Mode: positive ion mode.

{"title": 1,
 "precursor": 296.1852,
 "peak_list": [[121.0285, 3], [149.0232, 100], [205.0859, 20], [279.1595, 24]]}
Tentatively Dibutyl phthalate, CCCCOC(=O)c1ccccc1C(=O)OCCCC or a related isomer (C16H22O4, [M+NH4]+). Likely class: Benzene and substituted derivatives. It comes off at 4.1 min.
Chance of each structure for C16H22O4 [M+NH4]+: Dibutyl phthalate, CCCCOC(=O)c1ccccc1C(=O)OCCCC (53%); Diisobutyl phthalate, CC(C)COC(=O)c1ccccc1C(=O)OCC(C)C (3%); other (44%)
Peak assignments: 149.0232 = C8H5O3+; 279.1595 = C16H23O4+

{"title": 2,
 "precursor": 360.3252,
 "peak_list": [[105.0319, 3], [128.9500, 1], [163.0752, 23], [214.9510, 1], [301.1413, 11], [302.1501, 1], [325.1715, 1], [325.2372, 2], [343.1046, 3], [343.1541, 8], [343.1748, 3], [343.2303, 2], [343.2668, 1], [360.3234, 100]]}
Composition C22H43NNaO+; not identified further. Another ion of the same compound would help confirm this. It comes off at 4.1 min.

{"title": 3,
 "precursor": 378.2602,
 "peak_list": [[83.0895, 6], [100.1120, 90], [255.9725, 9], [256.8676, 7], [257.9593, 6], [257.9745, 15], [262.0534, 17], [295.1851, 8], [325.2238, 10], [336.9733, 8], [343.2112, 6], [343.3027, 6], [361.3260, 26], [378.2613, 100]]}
Tentative composition C22H36NO4+. A better scan would help confirm this. It comes off at 4.3 min.
Peak assignments: 100.1120 = C6H14N+; 378.2613 = C22H36NO4+ precursor

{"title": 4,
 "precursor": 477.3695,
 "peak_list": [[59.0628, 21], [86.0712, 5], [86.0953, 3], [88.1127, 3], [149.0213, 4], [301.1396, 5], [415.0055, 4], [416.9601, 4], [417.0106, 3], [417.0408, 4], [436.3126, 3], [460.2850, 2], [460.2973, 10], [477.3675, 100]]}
Tentative composition C28H49N2O4+. Another ion of the same compound would help confirm this. It comes off at 4.3 min.

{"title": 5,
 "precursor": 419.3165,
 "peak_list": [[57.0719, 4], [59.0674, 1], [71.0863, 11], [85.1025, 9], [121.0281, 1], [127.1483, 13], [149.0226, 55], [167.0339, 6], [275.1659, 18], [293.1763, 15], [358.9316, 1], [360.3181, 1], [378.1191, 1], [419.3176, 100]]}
Likely Diisononyl phthalate, CC(C)CCCCCCOC(=O)c1ccccc1C(=O)OCCCCCCC(C)C or a close isomer (C26H42O4, [M+H]+). Likely class: Benzene and substituted derivatives. It comes off at 4.4 min.
Chance of each structure for C26H42O4 [M+H]+: Diisononyl phthalate, CC(C)CCCCCCOC(=O)c1ccccc1C(=O)OCCCCCCC(C)C (76%); Bis(3,5,5-trimethylhexyl) phthalate, CC(CCOC(=O)c1ccccc1C(=O)OCCC(C)CC(C)(C)C)CC(C)(C)C (8%); other (16%)
Peak assignments: 71.0863 = C5H11+; 85.1025 = C6H13+; 127.1483 = C9H19+; 149.0226 = C8H5O3+; 167.0339 = C8H7O4+; 275.1659 = C17H23O3+; 293.1763 = C17H25O4+; 419.3176 = C26H43O4+ precursor

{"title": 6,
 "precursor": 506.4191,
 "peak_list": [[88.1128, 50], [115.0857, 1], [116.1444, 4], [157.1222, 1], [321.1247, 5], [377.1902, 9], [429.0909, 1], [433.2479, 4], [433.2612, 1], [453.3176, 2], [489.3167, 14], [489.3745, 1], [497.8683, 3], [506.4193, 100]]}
Low-mass fragments fit 116.1444 C7H18N+, 88.1128 C5H14N+. Ranked ion formulas (unconfirmed): C31H56NO4+ (score 0.19, explains 33%). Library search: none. It comes off at 4.5 min.

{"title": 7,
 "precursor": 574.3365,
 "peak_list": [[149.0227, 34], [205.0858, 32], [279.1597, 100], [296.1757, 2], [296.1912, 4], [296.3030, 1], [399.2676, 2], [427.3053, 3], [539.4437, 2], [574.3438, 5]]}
Tentative composition C32H48NO8+. Another ion of the same compound would help confirm this. It comes off at 4.8 min.
Peak assignments: 149.0227 = C8H5O3+; 205.0858 = C12H13O3+; 279.1597 = C16H23O4+; 574.3438 = C32H48NO8+ precursor

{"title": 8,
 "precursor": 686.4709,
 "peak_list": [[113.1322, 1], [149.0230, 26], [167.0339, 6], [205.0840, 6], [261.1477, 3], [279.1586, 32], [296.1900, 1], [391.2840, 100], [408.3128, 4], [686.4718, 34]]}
Ranked ion formulas (unconfirmed): C37H69NO8P+ (score 0.13, explains 100%). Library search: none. It comes off at 4.9 min.

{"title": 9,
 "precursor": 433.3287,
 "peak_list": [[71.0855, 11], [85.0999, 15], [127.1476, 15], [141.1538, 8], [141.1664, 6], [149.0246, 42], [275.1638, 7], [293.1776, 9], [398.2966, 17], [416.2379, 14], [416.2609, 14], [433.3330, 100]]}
Likely formula C27H44O4 ([M+H]+, ion C27H45O4+). It comes off at 5.0 min.
Peak assignments: 71.0855 = C5H11+; 85.0999 = C6H13+; 127.1476 = C9H19+; 149.0246 = C8H5O3+; 275.1638 = C17H23O3+; 293.1776 = C17H25O4+; 433.3330 = C27H45O4+ precursor

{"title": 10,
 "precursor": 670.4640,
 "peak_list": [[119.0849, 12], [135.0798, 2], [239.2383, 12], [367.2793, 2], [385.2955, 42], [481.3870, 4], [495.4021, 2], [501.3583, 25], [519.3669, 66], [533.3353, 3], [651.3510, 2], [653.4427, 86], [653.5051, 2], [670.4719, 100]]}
Tentative composition C40H64NO7+. It comes off at 5.1 min.
Peak assignments: 119.0849 = C9H11+; 239.2383 = C16H31O+; 385.2955 = C22H41O5+; 481.3870 = C29H53O5+; 501.3583 = C31H49O5+; 519.3669 = C31H51O6+; 653.4427 = C40H61O7+; 670.4719 = C40H64NO7+ precursor

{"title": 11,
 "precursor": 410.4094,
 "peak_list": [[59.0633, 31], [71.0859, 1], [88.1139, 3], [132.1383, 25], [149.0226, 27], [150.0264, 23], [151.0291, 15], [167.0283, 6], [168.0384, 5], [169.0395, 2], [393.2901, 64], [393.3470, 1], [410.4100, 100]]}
Composition C25H52N3O+; not identified further. A better scan would help confirm this. It comes off at 5.3 min.

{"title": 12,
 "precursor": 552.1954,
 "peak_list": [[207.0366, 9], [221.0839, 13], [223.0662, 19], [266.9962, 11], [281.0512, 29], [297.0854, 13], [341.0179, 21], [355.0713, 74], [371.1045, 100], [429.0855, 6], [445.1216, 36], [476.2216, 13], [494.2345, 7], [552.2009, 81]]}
No confident formula. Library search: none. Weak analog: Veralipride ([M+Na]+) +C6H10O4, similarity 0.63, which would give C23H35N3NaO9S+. It comes off at 5.3 min.

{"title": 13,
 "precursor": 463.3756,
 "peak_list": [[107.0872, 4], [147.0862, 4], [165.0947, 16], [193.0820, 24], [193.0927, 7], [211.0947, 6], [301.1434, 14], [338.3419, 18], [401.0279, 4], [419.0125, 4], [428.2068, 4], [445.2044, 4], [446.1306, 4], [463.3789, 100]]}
Low-mass fragments fit 107.0872 C8H11+. No confident formula. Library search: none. It comes off at 5.4 min.

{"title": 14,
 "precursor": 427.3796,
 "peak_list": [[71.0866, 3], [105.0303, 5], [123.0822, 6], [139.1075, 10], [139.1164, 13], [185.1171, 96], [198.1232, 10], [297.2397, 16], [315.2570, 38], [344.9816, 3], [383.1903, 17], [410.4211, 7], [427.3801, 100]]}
Likely formula C26H50O4 ([M+H]+, ion C26H51O4+). Likely class: Fatty Acyls. A better scan would help confirm this. It comes off at 5.4 min.
Chance of each structure for C26H50O4 [M+H]+: bis (2ethylhexyl) sebacate, CCCCC(CC)COC(=O)CCCCCCCCC(=O)OCC(CC)CCCC (6%); Dioctyl sebacate, CCCCCCCCOC(=O)CCCCCCCCC(=O)OCCCCCCCC (5%); other (89%)
Peak assignments: 123.0822 = C8H11O+; 185.1171 = C10H17O3+; 297.2397 = C18H33O3+; 427.3801 = C26H51O4+ precursor

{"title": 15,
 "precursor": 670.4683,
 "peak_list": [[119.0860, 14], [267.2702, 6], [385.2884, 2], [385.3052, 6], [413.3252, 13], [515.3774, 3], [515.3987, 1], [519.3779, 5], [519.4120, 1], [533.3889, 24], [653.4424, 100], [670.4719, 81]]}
Likely formula C40H60O7 ([M+NH4]+, ion C40H64NO7+). It comes off at 5.4 min.
Chance of each structure for C40H60O7 [M+NH4]+: CCCCCCCCCCCCCCCCCC(=O)OCC(O)C1OC(c2ccc(C)cc2)OC2COC(c3ccc(C)cc3)OC21 (30%); CCCCCCCCCCCCCCCCCC(=O)OCC(O)C1OC(c2ccc(C)c(C)c2)OC2COC(c3ccccc3)OC21 (in silico) (3%); CCCCCCCCCCCCCCCC(=O)OCC(O)C1OC(c2ccc(CC)cc2)OC2COC(c3ccc(CC)cc3)OC21 (in silico) (3%); other (64%)
Peak assignments: 119.0860 = C9H11+; 267.2702 = C18H35O+; 385.3052 = C26H41O2+; 413.3252 = C24H45O5+; 519.3779 = C35H51O3+; 533.3889 = C32H53O6+; 653.4424 = C40H61O7+; 670.4719 = C40H64NO7+ precursor

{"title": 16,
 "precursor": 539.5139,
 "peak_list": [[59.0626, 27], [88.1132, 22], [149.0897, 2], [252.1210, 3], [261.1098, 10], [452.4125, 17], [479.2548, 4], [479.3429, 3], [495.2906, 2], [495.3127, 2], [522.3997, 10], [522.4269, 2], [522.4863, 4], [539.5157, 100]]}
Losses from the precursor: NH3 to 522.4863. Low-mass fragments fit 88.1132 C5H14N+. No confident formula. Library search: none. It comes off at 5.6 min.

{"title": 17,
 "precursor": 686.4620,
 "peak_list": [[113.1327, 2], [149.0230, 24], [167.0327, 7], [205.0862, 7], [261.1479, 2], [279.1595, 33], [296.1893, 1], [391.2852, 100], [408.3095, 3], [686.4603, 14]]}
Tentative composition C40H64NO8+. Another ion of the same compound would help confirm this. It comes off at 5.7 min.
Peak assignments: 149.0230 = C8H5O3+; 167.0327 = C8H7O4+; 205.0862 = C12H13O3+; 279.1595 = C16H23O4+; 391.2852 = C24H39O4+; 686.4603 = C40H64NO8+ precursor

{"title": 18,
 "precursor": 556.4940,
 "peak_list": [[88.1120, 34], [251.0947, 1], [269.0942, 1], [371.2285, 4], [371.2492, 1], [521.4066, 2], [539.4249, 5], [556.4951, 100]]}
Low-mass fragments fit 88.1120 C5H14N+. Ranked ion formulas (unconfirmed): C33H66NO5+ (score 0.22, explains 54%). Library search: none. It comes off at 5.8 min.

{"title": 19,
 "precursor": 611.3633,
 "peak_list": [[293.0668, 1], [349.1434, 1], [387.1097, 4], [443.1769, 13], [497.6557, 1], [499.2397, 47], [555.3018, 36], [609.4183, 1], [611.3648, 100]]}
Tentative composition C40H52O3P+. Likely class: Benzene and substituted derivatives. It comes off at 6.0 min.
Chance of each structure for C40H51O3P [M+H]+: CC(C)(C)c1ccc(OP(Oc2ccc(-c3ccccc3)cc2)Oc2ccc(C(C)(C)C)cc2C(C)(C)C)c(C(C)(C)C)c1 (in silico) (10%); other (90%)
Peak assignments: 387.1097 = C24H20O3P+; 443.1769 = C28H28O3P+; 499.2397 = C32H36O3P+; 555.3018 = C36H44O3P+; 611.3648 = C40H52O3P+ precursor

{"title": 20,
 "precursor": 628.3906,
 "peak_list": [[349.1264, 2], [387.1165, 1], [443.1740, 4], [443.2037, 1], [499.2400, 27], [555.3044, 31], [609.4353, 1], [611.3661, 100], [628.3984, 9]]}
Losses from the precursor: NH3 to 611.3661. Ranked ion formulas (unconfirmed): C39H51FN3O3+ (score 0.09, explains 96%). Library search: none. It comes off at 6.0 min.

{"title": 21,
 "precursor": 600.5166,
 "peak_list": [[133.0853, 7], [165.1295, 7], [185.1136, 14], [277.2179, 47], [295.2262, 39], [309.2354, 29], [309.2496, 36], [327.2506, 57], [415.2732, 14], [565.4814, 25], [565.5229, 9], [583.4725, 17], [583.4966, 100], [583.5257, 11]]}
Likely formula C35H66O6 ([M+NH4]+, ion C35H70NO6+). It comes off at 6.1 min.
Peak assignments: 277.2179 = C18H29O2+; 295.2262 = C18H31O3+; 327.2506 = C19H35O4+; 565.4814 = C35H65O5+; 583.4966 = C35H67O6+

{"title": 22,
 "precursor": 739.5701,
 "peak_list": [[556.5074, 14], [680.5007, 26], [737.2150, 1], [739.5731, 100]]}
Likely formula C40H81N2O6P ([M+Na]+, ion C40H81N2NaO6P+). Likely class: Sphingolipids. It comes off at 6.1 min.
Peak assignments: 680.5007 = C37H72NNaO6P+; 739.5731 = C40H81N2NaO6P+ precursor

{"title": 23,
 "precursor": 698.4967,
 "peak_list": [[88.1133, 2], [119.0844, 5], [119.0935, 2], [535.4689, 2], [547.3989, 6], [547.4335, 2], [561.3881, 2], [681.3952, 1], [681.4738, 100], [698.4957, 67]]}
Tentative composition C42H68NO7+. It comes off at 6.2 min.
Chance of each structure for C42H64O7 [M+NH4]+: CCCCCCCCCCCCCCCCCC(=O)OCC(O)C1OC(c2ccc(C)c(C)c2)OC2COC(c3ccc(C)c(C)c3)OC21 (14%); other (86%)
Peak assignments: 119.0844 = C9H11+; 547.3989 = C33H55O6+; 681.4738 = C42H65O7+; 698.4957 = C42H68NO7+ precursor

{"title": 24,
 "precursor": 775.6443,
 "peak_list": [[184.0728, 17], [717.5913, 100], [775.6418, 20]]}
Tentative composition C42H88N4O6P+. Another ion of the same compound would help confirm this. It comes off at 6.2 min.
Peak assignments: 717.5913 = C40H82N2O6P+; 775.6418 = C42H88N4O6P+ precursor

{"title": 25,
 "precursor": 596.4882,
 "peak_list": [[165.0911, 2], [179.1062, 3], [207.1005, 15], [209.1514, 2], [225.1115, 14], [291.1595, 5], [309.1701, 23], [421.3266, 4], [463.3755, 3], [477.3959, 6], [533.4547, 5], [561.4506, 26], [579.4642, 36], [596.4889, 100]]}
Tentative composition C35H66NO6+. It comes off at 6.4 min.
Peak assignments: 165.0911 = C10H13O2+; 179.1062 = C11H15O2+; 207.1005 = C12H15O3+; 209.1514 = C13H21O2+; 225.1115 = C12H17O4+; 291.1595 = C17H23O4+; 309.1701 = C17H25O5+; 421.3266 = C26H45O4+; 463.3755 = C29H51O4+; 477.3959 = C30H53O4+; 533.4547 = C34H61O4+; 561.4506 = C35H61O5+; 579.4642 = C35H63O6+; 596.4889 = C35H66NO6+ precursor

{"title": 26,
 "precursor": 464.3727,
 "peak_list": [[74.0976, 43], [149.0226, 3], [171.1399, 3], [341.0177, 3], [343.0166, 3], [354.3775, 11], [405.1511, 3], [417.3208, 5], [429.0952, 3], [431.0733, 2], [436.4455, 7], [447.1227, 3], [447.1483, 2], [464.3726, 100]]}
Tentative composition C28H50NO4+. A better scan would help confirm this. It comes off at 6.5 min.
Peak assignments: 74.0976 = C4H12N+; 149.0226 = C8H5O3+; 464.3726 = C28H50NO4+ precursor

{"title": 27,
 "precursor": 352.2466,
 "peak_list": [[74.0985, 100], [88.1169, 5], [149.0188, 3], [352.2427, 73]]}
Composition C20H34NO4+; not identified further. A better scan would help confirm this. It comes off at 6.5 min.

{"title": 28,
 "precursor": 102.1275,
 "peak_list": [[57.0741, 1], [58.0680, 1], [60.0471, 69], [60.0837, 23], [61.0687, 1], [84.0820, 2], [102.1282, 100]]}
Tentative composition C6H16N+. It comes off at 6.5 min.

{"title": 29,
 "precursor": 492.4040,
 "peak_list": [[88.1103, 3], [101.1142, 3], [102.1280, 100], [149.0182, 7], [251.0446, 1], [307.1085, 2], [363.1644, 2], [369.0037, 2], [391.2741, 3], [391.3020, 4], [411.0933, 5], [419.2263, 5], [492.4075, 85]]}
Tentative composition C30H54NO4+. A better scan would help confirm this. It comes off at 6.6 min.
Peak assignments: 102.1280 = C6H16N+; 492.4075 = C30H54NO4+ precursor

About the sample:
Sample origin: Mus musculus
Strain: C57BL/6
Run type: standard
Material: lipid standards
Data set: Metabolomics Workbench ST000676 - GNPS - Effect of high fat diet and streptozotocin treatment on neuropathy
